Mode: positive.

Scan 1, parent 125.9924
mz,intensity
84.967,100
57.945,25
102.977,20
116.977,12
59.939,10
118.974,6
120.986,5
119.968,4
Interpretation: Likely inorganic or metal-containing ion. (p = 0.80). tR 12.4 min.

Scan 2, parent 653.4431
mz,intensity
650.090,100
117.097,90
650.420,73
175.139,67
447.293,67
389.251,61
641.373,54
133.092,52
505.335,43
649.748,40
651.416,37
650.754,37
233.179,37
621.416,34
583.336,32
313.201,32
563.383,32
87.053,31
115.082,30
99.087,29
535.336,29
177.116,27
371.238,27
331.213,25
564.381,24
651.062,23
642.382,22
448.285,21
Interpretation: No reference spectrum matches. No formula scored well. Losses from the precursor: CH4O to 621.416. tR 8.8 min.

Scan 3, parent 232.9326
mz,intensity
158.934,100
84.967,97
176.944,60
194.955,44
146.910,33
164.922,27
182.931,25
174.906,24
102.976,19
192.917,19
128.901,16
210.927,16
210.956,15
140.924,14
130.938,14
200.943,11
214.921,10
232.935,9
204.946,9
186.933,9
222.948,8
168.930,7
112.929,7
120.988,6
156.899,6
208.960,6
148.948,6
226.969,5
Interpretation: Likely inorganic or metal-containing ion. (p = 0.80). tR 12.5 min.

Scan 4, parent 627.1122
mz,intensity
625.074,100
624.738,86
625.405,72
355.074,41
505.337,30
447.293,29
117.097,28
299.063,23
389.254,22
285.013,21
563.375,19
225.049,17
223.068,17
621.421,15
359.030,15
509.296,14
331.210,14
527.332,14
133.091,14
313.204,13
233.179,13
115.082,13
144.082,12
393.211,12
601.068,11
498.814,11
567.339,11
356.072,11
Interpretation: Likely siloxane background ion. (p = 0.95). tR 9.0 min.

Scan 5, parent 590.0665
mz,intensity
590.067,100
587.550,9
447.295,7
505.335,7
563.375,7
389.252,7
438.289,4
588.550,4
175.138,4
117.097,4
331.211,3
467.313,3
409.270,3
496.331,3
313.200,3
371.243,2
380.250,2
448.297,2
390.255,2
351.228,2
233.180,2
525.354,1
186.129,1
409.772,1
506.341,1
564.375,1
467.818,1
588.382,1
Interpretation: Likely inorganic or metal-containing ion. This scan alone may not settle the call. (p = 0.77). tR 10.0 min.

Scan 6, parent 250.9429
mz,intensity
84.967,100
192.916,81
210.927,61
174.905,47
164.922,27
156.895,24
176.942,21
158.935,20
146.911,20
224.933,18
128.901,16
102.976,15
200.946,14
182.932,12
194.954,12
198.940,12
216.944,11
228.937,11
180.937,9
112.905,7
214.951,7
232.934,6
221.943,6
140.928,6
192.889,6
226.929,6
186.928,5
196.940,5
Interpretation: Likely inorganic or metal-containing ion. (p = 0.80). tR 12.5 min.

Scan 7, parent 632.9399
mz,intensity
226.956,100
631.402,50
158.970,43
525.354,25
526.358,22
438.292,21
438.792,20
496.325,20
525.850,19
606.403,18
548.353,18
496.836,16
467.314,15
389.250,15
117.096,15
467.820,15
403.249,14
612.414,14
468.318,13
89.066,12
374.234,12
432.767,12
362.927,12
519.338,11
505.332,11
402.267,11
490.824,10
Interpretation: Likely inorganic or metal-containing ion. This scan alone may not settle the call. (p = 0.70). tR 12.0 min.

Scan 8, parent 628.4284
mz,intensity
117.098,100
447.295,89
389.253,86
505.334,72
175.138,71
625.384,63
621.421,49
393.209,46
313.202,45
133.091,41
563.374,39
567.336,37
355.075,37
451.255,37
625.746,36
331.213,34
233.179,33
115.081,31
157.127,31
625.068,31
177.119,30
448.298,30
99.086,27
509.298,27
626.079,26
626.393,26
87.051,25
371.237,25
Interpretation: Likely siloxane background ion. This scan alone may not settle the call. (p = 0.93). tR 9.0 min.

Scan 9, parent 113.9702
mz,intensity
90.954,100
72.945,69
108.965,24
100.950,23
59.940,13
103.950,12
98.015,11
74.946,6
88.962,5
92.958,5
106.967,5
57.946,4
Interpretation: Likely inorganic or metal-containing ion. (p = 0.80). tR 12.4 min.

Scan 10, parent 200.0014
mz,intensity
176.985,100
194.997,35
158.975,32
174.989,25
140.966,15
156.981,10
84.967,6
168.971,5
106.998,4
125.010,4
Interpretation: Likely inorganic or metal-containing ion. (p = 0.80). tR 12.5 min.

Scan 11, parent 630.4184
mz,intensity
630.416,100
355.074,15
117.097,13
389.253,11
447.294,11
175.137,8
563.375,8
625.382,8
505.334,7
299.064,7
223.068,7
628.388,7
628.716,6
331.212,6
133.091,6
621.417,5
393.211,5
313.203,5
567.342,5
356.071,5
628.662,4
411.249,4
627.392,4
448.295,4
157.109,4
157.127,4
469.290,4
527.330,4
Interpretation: Likely siloxane background ion. This scan alone may not settle the call. (p = 0.93). tR 9.0 min.

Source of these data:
Source: Mus musculus
Mass spectrometer: impact
This injection: health: Chagas disease (infected); method: LC-MS C18 positive ESI, maXis Impact; latitude and longitude as deposited: 32.84 N, 117.26 W; time: day 3 post-infection; infection phase: post; treatment: Trypanosoma cruzi infection (CL+Luc); material: feces; extract: 50% methanol
Keywords: Chagas, fecal, Trypanosoma cruzi
Accession: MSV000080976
